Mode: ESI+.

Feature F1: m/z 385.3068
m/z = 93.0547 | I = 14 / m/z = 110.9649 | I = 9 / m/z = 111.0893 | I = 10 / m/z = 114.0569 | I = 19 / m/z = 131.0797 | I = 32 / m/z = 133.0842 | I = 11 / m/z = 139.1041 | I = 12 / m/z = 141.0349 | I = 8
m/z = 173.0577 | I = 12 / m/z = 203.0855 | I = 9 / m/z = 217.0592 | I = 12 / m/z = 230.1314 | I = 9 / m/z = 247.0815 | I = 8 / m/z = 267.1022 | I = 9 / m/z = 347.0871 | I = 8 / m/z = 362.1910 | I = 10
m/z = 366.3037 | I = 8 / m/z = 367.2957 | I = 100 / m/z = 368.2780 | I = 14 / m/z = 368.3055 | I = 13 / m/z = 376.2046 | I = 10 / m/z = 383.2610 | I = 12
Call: Ion formula probably C21H41N2O4+. Elutes at 295 s.
Assigned peaks: 368.2780 = C21H38NO4+ (NH3 lost); 367.2957 = C21H39N2O3+ (H2O lost); 93.0547 = C3H9O3+

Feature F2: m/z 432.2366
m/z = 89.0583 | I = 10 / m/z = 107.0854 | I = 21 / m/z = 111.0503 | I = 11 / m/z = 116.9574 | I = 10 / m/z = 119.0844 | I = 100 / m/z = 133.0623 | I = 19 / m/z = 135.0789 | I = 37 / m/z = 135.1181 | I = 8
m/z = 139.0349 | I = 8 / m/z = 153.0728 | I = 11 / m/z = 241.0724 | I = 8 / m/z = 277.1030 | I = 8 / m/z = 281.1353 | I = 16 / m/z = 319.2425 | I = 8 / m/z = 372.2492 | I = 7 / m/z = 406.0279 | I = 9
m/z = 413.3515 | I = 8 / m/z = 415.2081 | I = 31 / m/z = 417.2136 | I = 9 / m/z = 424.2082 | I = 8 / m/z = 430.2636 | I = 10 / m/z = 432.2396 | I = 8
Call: Ion formula probably C23H31N5NaO2+. Elutes at 300 s.
Assigned peaks: 432.2396 = precursor; 415.2081 = C23H28N4NaO2+ (NH3 lost); 135.0789 = C7H9N3+•; 133.0623 = C7H10NaO+; 119.0844 = C9H11+; 107.0854 = C8H11+

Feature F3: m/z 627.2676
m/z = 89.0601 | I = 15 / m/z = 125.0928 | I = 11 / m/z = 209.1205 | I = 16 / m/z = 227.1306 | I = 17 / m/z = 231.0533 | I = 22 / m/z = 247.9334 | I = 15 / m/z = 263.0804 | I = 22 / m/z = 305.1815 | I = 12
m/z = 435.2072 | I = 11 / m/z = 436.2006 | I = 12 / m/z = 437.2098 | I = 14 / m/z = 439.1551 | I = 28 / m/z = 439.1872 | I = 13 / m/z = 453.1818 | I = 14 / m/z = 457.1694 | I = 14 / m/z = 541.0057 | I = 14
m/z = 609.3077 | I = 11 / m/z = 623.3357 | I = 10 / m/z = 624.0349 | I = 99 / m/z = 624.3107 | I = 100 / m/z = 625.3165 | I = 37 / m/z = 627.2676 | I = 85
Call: By mass alone: 89.0601 C4H9O2+. No confident formula. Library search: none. Elutes at 294 s.

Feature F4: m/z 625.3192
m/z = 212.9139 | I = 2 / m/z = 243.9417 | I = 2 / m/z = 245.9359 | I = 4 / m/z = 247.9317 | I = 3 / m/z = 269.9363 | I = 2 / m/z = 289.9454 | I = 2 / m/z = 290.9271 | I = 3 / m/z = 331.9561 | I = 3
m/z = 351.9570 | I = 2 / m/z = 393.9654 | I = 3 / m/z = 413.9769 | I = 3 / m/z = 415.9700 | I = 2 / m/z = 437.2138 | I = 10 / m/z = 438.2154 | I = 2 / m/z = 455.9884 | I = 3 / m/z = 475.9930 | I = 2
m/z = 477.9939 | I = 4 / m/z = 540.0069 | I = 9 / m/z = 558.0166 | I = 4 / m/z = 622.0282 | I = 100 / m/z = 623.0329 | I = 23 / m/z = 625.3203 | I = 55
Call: Ion formula probably C30H50NaO12+. Another ion of the same compound would help confirm this. Much of the strong signal is not assigned to this ion. Elutes at 303 s.

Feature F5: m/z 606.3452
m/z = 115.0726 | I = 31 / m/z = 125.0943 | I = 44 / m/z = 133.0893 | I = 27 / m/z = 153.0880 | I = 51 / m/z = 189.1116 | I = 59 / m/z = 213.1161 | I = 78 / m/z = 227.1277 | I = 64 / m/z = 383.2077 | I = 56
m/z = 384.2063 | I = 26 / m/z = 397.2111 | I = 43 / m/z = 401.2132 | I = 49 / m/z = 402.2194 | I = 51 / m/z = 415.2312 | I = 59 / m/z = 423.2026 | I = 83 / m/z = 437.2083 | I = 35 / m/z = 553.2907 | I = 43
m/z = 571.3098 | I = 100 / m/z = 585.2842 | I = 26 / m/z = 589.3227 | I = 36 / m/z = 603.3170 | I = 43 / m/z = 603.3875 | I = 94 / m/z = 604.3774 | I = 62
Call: Ion formula probably C29H52NO12+. This scan alone may not settle the call. Elutes at 294 s.

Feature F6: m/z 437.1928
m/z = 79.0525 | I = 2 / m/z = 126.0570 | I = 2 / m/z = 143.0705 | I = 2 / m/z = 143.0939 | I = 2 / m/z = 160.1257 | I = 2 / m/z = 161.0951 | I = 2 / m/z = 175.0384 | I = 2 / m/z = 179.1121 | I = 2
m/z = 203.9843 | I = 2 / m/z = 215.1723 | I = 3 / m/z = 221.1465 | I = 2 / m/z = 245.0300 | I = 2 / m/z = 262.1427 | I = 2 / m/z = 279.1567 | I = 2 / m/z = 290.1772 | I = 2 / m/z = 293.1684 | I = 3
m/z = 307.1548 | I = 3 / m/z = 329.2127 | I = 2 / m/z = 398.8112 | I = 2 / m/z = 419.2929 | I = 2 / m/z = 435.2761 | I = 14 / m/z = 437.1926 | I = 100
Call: Ion formula probably C24H30NaO6+. This scan alone may not settle the call. Elutes at 300 s.

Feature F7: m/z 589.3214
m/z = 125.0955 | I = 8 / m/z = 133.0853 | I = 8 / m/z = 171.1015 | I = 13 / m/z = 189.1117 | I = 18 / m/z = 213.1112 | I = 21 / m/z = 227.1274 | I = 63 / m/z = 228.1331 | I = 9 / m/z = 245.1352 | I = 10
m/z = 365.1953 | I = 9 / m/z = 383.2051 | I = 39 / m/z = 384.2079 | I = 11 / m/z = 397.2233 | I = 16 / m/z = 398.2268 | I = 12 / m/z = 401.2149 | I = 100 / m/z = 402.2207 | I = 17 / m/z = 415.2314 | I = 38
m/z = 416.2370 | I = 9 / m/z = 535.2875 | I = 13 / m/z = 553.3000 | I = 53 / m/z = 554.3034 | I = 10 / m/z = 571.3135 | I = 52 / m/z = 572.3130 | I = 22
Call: Ion formula probably C29H49O12+. Elutes at 294 s.
Assigned peaks: 553.3000 = C29H45O10+ (2 H2O lost); 535.2875 = C29H43O9+ (3 H2O lost); 415.2314 = C21H35O8+; 401.2149 = C20H33O8+; 383.2051 = C20H31O7+; 365.1953 = C20H29O6+; 227.1274 = C12H19O4+; 213.1112 = C11H17O4+; 189.1117 = C9H17O4+; 171.1015 = C9H15O3+; 133.0853 = C6H13O3+; 125.0955 = C8H13O+

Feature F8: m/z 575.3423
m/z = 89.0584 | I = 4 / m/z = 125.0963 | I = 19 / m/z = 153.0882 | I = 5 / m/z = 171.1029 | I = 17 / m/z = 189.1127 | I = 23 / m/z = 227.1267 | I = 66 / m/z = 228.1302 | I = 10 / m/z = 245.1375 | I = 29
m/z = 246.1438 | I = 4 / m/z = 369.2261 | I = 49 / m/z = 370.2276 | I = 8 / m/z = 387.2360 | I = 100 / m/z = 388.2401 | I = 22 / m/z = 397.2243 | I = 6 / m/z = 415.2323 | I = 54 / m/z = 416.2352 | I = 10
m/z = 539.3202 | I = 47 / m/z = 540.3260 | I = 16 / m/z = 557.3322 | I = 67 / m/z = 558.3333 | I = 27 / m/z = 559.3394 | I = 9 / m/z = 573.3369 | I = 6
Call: Ion formula probably C29H51O11+. Elutes at 298 s.
Assigned peaks: 557.3322 = C29H49O10+ (H2O lost); 539.3202 = C29H47O9+ (2 H2O lost); 415.2323 = C21H35O8+; 387.2360 = C20H35O7+; 369.2261 = C20H33O6+; 245.1375 = C12H21O5+; 227.1267 = C12H19O4+; 189.1127 = C9H17O4+; 125.0963 = C8H13O+

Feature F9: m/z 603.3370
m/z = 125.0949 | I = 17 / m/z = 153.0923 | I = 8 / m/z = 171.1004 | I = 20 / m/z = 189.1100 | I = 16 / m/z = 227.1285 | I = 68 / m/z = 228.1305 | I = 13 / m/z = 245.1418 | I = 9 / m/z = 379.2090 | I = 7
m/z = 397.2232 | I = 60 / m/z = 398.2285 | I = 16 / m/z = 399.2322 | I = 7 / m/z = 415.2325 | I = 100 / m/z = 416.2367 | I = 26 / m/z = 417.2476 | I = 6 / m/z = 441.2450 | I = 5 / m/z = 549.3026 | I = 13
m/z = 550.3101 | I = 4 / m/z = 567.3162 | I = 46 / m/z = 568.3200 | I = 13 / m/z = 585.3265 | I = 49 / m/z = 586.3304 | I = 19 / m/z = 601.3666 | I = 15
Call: Ion formula probably C30H51O12+. Elutes at 302 s.
Assigned peaks: 585.3265 = C30H49O11+ (H2O lost); 567.3162 = C30H47O10+ (2 H2O lost); 549.3026 = C30H45O9+ (3 H2O lost); 417.2476 = C21H37O8+; 415.2325 = C21H35O8+; 397.2232 = C21H33O7+; 171.1004 = C9H15O3+; 125.0949 = C8H13O+

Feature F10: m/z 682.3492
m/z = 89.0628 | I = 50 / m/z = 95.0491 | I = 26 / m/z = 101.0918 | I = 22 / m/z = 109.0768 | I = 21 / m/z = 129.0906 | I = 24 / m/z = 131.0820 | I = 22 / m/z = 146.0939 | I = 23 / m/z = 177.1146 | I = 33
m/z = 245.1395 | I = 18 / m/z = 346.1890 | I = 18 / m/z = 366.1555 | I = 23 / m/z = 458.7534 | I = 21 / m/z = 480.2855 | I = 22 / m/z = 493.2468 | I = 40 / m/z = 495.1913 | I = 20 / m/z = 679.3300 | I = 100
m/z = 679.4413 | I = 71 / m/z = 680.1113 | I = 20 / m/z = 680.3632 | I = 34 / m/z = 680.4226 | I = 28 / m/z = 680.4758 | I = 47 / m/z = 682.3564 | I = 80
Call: By mass alone: 129.0906 C7H13O2+, 95.0491 C6H7O+. No confident formula. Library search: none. Elutes at 296 s.

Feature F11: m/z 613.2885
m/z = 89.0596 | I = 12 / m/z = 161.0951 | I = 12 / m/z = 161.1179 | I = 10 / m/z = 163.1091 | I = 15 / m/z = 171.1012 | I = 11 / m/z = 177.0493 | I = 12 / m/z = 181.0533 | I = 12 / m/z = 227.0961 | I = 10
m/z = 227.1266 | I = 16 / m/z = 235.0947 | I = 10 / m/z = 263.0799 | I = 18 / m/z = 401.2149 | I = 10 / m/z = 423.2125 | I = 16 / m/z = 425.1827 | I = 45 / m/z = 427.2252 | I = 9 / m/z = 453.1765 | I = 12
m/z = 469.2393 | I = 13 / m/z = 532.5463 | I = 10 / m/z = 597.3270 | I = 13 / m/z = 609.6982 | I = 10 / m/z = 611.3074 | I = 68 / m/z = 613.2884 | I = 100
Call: By mass alone: 171.1012 C9H15O3+, 89.0596 C4H9O2+. Often a marker: 89.0596 (polyethylene glycol unit); isomers are possible. No confident formula. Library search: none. Elutes at 298 s.

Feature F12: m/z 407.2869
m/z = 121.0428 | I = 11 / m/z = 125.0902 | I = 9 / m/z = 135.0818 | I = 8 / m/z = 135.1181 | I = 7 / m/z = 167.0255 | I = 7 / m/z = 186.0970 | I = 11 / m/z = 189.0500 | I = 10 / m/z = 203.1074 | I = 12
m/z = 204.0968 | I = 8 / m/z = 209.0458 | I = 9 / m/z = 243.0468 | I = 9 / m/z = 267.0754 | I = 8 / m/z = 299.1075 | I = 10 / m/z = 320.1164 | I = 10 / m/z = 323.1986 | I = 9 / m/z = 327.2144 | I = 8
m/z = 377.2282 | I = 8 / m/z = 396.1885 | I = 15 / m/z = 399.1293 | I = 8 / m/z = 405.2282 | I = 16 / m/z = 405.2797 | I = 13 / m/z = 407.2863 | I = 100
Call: Ion formula probably C21H40N2NaO4+. Another ion of the same compound would help confirm this. Elutes at 296 s.

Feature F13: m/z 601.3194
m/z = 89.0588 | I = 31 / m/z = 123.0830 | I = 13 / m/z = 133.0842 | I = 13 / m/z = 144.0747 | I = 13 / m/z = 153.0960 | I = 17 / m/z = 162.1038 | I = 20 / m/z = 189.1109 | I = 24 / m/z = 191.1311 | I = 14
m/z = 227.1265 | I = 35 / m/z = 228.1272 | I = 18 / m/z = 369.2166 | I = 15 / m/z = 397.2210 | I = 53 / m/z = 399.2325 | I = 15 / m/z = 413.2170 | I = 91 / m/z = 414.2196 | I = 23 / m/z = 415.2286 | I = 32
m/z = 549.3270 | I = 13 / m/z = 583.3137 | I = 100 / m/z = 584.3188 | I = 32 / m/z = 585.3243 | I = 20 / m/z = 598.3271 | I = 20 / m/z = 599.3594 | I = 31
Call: Ion formula probably C30H49O12+. This scan alone may not settle the call. Elutes at 296 s.

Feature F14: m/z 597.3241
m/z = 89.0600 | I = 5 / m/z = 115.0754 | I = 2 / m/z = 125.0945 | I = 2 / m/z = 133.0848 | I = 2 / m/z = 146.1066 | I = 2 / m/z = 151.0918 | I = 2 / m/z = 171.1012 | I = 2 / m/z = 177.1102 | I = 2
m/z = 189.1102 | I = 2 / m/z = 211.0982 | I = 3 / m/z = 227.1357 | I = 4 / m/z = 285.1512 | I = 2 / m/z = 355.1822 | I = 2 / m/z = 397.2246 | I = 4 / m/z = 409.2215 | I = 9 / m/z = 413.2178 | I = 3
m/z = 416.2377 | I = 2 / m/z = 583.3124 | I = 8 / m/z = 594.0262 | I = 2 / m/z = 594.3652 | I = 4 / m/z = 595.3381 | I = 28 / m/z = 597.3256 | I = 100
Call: Composition C29H50NaO11+; not identified further. This scan alone may not settle the call. Elutes at 297 s.

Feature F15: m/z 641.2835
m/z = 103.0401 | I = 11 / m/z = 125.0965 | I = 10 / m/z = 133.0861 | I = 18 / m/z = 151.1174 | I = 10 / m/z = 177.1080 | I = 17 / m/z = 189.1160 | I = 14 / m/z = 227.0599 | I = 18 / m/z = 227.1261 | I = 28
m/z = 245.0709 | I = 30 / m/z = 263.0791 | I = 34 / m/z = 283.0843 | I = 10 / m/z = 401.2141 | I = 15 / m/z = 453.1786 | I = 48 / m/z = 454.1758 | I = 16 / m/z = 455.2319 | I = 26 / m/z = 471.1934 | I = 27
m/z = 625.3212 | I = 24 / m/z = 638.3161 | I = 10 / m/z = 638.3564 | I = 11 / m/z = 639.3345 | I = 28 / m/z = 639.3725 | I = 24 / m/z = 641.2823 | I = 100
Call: By mass alone: 133.0861 C6H13O3+, 125.0965 C8H13O+. Often a marker: 133.0861 (polyethylene glycol unit); isomers are possible. No confident formula. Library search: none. Elutes at 302 s.
